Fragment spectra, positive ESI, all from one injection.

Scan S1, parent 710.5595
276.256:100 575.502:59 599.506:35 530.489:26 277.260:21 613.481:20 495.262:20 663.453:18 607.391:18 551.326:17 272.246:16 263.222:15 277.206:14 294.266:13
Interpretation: Ion formula probably C41H76NO8+. A better scan would help confirm this. Elutes at 428 s.

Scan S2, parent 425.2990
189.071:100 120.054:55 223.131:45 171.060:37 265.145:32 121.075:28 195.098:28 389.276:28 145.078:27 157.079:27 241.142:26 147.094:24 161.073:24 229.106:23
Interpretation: Precursor loses 2 H2O to 389.276. Formula: undetermined. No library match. Elutes at 359 s.

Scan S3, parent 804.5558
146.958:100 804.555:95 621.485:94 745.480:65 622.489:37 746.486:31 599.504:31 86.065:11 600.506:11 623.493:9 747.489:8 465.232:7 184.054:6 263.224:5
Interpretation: Ion formula probably C44H80NNaO8P+. A better scan would help confirm this. Estimated probability 0.70. Elutes at 417 s.
Peak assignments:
745.480 C41H71NaO8P+ (C3H9N lost)
804.555 C44H80NNaO8P+ (precursor)

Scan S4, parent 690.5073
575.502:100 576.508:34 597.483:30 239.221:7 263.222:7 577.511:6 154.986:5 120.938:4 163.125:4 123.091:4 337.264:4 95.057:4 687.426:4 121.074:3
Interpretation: Ion formula probably C37H73NO8P+. Estimated probability 0.73. Elutes at 461 s.
Peak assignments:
263.222 C14H31O4+
597.483 C32H70O7P+ (C5H3NO lost)

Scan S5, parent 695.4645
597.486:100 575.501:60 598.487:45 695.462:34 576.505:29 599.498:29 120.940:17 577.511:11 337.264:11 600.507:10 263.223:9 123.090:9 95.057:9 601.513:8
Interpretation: Likely the lipid PA 34:2 (C37H69O8P, [M+Na]+). A better scan would help confirm this. Estimated probability 0.85. Elutes at 419 s.
Peak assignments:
575.501 C35H68NaO4+
597.486 C37H66NaO4+ (H3PO4 lost)
599.498 C37H68NaO4+ (HO4P lost)
695.462 C37H69NaO8P+ (precursor)

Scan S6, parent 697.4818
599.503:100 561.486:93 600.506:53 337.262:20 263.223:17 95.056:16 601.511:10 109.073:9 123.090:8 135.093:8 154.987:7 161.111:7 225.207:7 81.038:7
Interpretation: Likely the lipid PA 36:4 (C39H69O8P, [M+H]+). Estimated probability 0.74. Elutes at 386 s.
Peak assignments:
263.223 C14H31O4+
561.486 C36H65O4+
599.503 C39H67O4+ (H3PO4 lost)

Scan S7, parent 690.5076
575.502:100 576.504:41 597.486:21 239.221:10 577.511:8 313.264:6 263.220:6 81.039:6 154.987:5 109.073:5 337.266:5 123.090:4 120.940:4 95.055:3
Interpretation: Ion formula probably C37H73NO8P+. Estimated probability 0.73. Elutes at 426 s.
Peak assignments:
263.220 C14H31O4+
597.486 C32H70O7P+ (C5H3NO lost)

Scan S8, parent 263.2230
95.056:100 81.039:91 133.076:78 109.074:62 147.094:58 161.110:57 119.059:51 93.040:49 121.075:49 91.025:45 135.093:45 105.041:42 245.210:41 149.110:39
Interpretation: Ion formula probably C14H31O4+. Possibly formed in the source. Some main peaks are unassigned, so the spectrum may be mixed. Elutes at 362 s.

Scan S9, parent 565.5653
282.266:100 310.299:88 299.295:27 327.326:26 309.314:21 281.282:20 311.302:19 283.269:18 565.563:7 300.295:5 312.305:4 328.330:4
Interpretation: Candidate ion formulas, none certain: C36H73N2O2+ (score 0.33, explains 58%). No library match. Elutes at 443 s.

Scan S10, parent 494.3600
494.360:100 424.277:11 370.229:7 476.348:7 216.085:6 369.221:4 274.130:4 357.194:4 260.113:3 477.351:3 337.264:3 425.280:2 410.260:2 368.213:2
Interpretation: Precursor loses H2O to 476.348. Formula: undetermined. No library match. Elutes at 418 s.

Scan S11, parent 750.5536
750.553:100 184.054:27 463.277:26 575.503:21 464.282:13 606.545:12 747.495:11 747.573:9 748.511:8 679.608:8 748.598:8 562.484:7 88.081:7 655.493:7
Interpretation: Ion formula probably C41H77NNaO9+. A better scan would help confirm this. Elutes at 430 s.

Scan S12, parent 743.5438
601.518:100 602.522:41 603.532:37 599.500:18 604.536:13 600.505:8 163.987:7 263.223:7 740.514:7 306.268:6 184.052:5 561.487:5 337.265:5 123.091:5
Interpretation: Ion formula probably C41H77NO8P+. What was isolated is the M+1 isotope of that ion. Estimated probability 0.88. Elutes at 410 s.

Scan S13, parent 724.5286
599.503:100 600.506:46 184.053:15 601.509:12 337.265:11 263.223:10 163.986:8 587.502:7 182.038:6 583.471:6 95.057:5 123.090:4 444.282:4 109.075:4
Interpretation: Ion formula probably C41H75NO7P+. Estimated probability 0.78. Elutes at 386 s.
Peak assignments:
263.223 C14H31O4+
587.502 C38H67O4+
599.503 C39H67O4+

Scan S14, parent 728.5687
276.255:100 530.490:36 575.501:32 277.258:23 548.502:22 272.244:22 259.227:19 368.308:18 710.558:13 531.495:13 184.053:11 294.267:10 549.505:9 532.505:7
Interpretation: Ion formula probably C41H78NO9+. A better scan would help confirm this. Elutes at 426 s.

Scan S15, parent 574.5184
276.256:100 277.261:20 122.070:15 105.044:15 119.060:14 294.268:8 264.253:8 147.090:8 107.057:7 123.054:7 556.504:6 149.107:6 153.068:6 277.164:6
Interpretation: By mass alone: 149.107 C9H13N2+, 119.060 C7H7N2+. Formula: undetermined. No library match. Elutes at 460 s.

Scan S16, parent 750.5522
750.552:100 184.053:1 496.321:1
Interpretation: Ion formula probably C41H77NNaO9+. A better scan would help confirm this. Elutes at 427 s.

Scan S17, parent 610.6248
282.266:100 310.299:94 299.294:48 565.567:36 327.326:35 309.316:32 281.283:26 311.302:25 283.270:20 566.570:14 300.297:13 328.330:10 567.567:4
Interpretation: Precursor loses C2H7N to 565.567. Candidate ion formulas, none certain: C38H80N3O2+ (score 0.43, explains 68%). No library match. Elutes at 446 s.

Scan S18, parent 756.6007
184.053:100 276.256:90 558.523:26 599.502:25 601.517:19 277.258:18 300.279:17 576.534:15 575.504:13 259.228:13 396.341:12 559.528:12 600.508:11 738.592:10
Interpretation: Ion formula probably C43H82NO9+. A better scan would help confirm this. Elutes at 454 s.

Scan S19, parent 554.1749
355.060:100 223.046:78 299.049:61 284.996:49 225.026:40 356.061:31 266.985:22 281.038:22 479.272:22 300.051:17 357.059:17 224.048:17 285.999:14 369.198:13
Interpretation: Formula: undetermined. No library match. Elutes at 374 s.

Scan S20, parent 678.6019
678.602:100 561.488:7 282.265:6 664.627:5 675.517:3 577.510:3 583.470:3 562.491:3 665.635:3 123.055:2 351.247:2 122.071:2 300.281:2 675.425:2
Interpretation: Ion formula C40H81NNaO5+; adduct and structure open. Another ion of the same compound would help confirm this. Elutes at 437 s.

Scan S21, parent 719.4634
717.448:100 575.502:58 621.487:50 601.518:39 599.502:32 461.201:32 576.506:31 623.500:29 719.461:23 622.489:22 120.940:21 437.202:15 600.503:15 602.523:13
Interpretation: Ion formula probably C39H69NaO8P+. Elutes at 463 s.

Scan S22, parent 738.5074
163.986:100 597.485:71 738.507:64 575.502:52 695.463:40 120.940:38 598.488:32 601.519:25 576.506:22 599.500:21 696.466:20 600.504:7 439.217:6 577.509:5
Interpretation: Likely the lipid PE 34:2 (C39H74NO8P, [M+Na]+). Another ion of the same compound would help confirm this. Estimated probability 0.74. Elutes at 406 s.
Peak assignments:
597.485 C37H66NaO4+
599.500 C37H68NaO4+
695.463 C37H69NaO8P+ (C2H5N lost)
738.507 C39H74NNaO8P+ (precursor)

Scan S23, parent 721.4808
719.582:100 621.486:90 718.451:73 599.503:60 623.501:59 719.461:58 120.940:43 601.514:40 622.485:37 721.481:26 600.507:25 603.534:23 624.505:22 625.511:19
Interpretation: Ion formula probably C39H71NaO8P+. Elutes at 470 s.

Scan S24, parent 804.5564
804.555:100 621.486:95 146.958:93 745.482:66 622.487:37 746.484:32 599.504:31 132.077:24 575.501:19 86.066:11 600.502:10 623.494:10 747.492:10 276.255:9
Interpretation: A weak lead: PC 36:4, C44H80NO8P, [M+Na]+. A better scan would help confirm this. Estimated probability 0.52. Elutes at 455 s.
Peak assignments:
276.255 C15H34NO3+
599.504 C39H67O4+
745.482 C41H71NaO8P+ (C3H9N lost)
747.492 C41H73NaO8P+ (C3H7N lost)
804.555 C44H80NNaO8P+ (precursor)

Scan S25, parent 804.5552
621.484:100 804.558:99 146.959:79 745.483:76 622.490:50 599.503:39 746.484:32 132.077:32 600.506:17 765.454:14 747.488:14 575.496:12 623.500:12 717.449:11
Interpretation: Precursor loses C3H9N to 745.483. Formula: undetermined. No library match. Elutes at 485 s.

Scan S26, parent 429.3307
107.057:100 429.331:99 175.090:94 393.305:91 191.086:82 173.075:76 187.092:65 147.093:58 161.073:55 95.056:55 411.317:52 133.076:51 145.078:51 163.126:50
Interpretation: By mass alone: 133.076 C8H9N2+. Formula: undetermined. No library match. Elutes at 394 s.

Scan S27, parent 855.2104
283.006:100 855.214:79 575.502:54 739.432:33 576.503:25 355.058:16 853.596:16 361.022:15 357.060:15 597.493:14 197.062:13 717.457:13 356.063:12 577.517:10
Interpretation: Ion formula probably C42H40NaO18+. A better scan would help confirm this. Elutes at 462 s.

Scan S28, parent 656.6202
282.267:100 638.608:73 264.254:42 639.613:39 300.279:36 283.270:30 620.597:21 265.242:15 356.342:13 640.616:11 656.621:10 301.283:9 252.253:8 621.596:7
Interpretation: Ion formula probably C40H82NO5+. Elutes at 429 s.

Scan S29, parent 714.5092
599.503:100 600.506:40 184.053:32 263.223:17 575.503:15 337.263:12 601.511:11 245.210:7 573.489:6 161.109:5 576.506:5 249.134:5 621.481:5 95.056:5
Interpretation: Ion C39H73NO8P+, likely [M+H]+ of C39H72NO8P; structure open. Estimated probability 0.76. Elutes at 374 s.
Peak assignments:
245.210 C14H29O3+
263.223 C14H31O4+
573.489 C37H65O4+
575.503 C37H67O4+

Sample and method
Source: Agaricus thiersii
Mass spectrometer: impact HD
Study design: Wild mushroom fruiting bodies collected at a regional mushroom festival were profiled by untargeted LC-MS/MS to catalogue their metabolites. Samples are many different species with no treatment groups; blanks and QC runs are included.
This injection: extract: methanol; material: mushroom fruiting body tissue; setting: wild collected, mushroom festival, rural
Title: Mount Pisgah Mushrooms 2019 Samples
Tags: Mushrooms, Mount Pisgah
MassIVE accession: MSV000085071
